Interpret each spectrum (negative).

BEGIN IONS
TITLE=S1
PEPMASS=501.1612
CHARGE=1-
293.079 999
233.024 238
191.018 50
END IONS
Tentative composition C22H29O13-. This ion alone may not settle the call. Much of the strong signal is not assigned to this ion. Retention 45.5 min. Collision energy 35.

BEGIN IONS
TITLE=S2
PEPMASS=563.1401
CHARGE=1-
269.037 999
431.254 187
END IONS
Tentative composition C26H27O14-. A better scan would help confirm this. Much of the strong signal is not assigned to this ion. Retention 45.9 min. Collision energy 35.

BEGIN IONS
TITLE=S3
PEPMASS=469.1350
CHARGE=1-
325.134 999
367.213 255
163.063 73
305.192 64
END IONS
Composition C21H25O12-; not identified further. A better scan would help confirm this. Much of the strong signal is not assigned to this ion. Retention 45.6 min. Collision energy 35.

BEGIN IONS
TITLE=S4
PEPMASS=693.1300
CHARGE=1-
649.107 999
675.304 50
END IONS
Candidate ion formulas, none certain: C30H29O19-, score 0.80. Top candidate: [M-H]- of C30H30O19. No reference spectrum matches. Retention 45.4 min. Collision energy 35.

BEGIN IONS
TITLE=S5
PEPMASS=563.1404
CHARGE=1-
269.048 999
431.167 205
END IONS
Composition C26H27O14-; not identified further. A better scan would help confirm this. Retention 45.9 min. Collision energy 35.

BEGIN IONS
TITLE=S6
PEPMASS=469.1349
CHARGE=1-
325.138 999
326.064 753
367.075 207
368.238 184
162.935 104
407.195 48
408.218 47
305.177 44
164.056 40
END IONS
Composition C21H25O12-; not identified further. A better scan would help confirm this. Much of the strong signal is not assigned to this ion. Retention 45.8 min. Collision energy 35.

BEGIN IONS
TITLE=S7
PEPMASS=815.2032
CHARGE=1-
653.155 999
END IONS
Likely formula C38H40O20 ([M-H]-, ion C38H39O20-). Retention 45.5 min. Collision energy 35.

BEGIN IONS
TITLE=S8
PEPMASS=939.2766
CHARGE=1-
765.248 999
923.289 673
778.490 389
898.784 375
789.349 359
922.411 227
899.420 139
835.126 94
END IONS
Tentative composition C42H51O24-. A better scan would help confirm this. Retention 45.8 min. Collision energy 35.

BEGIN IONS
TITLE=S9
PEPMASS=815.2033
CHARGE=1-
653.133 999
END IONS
Tentative composition C38H39O20-. A better scan would help confirm this. Retention 45.5 min. Collision energy 35.

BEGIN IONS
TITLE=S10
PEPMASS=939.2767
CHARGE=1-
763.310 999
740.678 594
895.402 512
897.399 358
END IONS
Tentative composition C42H51O24-. A better scan would help confirm this. Much of the strong signal is not assigned to this ion. Retention 45.7 min. Collision energy 35.

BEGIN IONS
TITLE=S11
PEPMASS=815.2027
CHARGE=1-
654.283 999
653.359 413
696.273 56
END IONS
Tentative composition C38H39O20-. A better scan would help confirm this. Much of the strong signal is not assigned to this ion. Retention 45.3 min. Collision energy 35.

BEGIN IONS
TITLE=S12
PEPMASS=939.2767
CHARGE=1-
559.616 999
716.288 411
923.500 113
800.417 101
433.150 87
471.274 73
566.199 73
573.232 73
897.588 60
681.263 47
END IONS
Tentative composition C42H51O24-. A better scan would help confirm this. Much of the strong signal is not assigned to this ion. Retention 45.8 min. Collision energy 35.

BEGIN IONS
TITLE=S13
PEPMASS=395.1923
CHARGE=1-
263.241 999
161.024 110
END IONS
Tentative composition C17H31O10-. This ion alone may not settle the call. Much of the strong signal is not assigned to this ion. Retention 45.3 min. Collision energy 35.

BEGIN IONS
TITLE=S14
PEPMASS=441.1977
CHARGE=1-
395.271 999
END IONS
Tentative composition C18H33O12-. A better scan would help confirm this. Much of the strong signal is not assigned to this ion. Retention 45.4 min. Collision energy 35.

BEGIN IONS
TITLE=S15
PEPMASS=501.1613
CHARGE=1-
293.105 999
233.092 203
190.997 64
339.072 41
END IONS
Tentative composition C22H29O13-. This ion alone may not settle the call. Retention 45.5 min. Collision energy 35.

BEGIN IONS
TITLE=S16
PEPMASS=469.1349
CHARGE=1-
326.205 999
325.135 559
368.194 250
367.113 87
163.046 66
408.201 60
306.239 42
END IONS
Composition C21H25O12-; not identified further. A better scan would help confirm this. Much of the strong signal is not assigned to this ion. Retention 45.8 min. Collision energy 35.

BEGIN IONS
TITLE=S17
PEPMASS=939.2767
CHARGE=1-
764.250 999 C36H44O18-•
480.318 366
880.265 321 C40H48O22-•
809.756 286
819.547 209
END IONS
Tentative composition C42H51O24-. A better scan would help confirm this. Retention 45.7 min. Collision energy 35.

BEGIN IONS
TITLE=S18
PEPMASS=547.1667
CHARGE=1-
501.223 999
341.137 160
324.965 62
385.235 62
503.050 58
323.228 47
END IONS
Tentative composition C23H31O15-. A better scan would help confirm this. Much of the strong signal is not assigned to this ion. Retention 45.4 min. Collision energy 35.

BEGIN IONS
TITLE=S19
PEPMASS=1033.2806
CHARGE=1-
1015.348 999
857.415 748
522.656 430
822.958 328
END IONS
Tentative composition C47H53O26-. A better scan would help confirm this. Much of the strong signal is not assigned to this ion. Retention 45.9 min. Collision energy 35.

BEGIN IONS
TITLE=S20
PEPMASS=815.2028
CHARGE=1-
654.108 999 C27H26O19-•
653.135 257 C28H29O18-
END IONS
Tentative composition C38H39O20-. Retention 45.3 min. Collision energy 35.
Chance of each structure for C36H36O18 [M+CH3COO]-: 0.08 CC1OC(Oc2c(-c3ccc(O)c(O)c3)oc3cc(O)cc(O)c3c2=O)C(O)C(O)C1OC1OC(COC(=O)C=Cc2ccc(O)cc2)C(O)C(O)C1O | 0.04 CC1OC(OC2C(Oc3c(-c4ccc(O)c(O)c4)oc4cc(O)cc(O)c4c3=O)OC(COC(=O)C=Cc3ccc(O)cc3)C(O)C2O)C(O)C(O)C1O | 0.88 something else

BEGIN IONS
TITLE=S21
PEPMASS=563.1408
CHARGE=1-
269.089 999 C9H17O9-
431.114 190 C25H19O7-
END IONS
Composition C26H27O14-; not identified further. A better scan would help confirm this. Retention 45.9 min. Collision energy 35.

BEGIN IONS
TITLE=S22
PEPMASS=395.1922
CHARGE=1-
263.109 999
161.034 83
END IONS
Tentative composition C17H31O10-. This ion alone may not settle the call. Much of the strong signal is not assigned to this ion. Retention 45.4 min. Collision energy 35.

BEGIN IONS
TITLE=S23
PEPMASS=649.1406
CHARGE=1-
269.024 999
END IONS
Candidate ion formulas, none certain: C29H29O17-, score 0.89. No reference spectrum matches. Retention 45.5 min. Collision energy 35.

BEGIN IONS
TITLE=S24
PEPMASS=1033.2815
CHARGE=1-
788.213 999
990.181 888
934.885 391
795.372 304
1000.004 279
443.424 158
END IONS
Tentative composition C47H53O26-. A better scan would help confirm this. Much of the strong signal is not assigned to this ion. Retention 45.9 min. Collision energy 35.

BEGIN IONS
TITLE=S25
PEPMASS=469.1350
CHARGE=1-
325.108 999 C19H17O5-
367.076 207
163.094 72
407.104 44
305.178 43
END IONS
Likely formula C21H26O12 ([M-H]-, ion C21H25O12-). A better scan would help confirm this. Retention 45.6 min. Collision energy 35.

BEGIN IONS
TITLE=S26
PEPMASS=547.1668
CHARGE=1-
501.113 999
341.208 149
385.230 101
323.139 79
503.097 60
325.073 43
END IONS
Tentative composition C23H31O15-. A better scan would help confirm this. Much of the strong signal is not assigned to this ion. Retention 45.5 min. Collision energy 35.

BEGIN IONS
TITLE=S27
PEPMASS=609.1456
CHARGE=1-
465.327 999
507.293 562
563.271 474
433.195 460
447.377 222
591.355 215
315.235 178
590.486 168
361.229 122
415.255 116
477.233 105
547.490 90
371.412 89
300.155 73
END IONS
Tentative composition C27H29O16-. A better scan would help confirm this. Much of the strong signal is not assigned to this ion. Retention 45.9 min. Collision energy 35.

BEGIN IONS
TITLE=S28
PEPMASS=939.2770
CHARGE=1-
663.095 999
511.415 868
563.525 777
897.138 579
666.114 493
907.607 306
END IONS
Tentative composition C42H51O24-. A better scan would help confirm this. Much of the strong signal is not assigned to this ion. Retention 45.7 min. Collision energy 35.

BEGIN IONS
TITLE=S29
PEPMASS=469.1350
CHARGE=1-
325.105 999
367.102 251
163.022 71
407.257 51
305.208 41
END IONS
Composition C21H25O12-; not identified further. A better scan would help confirm this. Retention 45.6 min. Collision energy 35.

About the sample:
Listed for the study as a whole: Petroselinum crispum, blank sample
Instrument: LTQ-FT (Thermo Fisher Scientific)
Sample: treatment: greenhouse grown; cultivar: Paramount; organism: Petroselinum crispum; tissue: shoot
Project: LC-MS analysis of parsley
Repository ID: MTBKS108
